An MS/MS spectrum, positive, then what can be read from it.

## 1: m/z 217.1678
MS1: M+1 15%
m/z 121.0292 = 265; 123.0107 = 273; 134.0950 = 876 "C9H12N+ (C5H9N lost)"; 159.0450 = 365; 160.1102 = 2971 "C11H14N+ (C3H7N lost)"; 161.1138 = 540; 162.1255 = 254 "C11H16N+ (C3H5N lost)"; 176.0715 = 1187; 212.0926 = 713; 217.1680 = 9999 "precursor"
Interpretation: Best ion formula, uncertain: C14H21N2+. The call may need more than this one scan. (p = 0.76). RT = 17.2 min CE 15.

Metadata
Species: Homo sapiens
MS platform: Agilent 6550 QTOF
Clinical group: unexplained infertility
Method: HILIC positive mode
Material: follicular fluid
Sample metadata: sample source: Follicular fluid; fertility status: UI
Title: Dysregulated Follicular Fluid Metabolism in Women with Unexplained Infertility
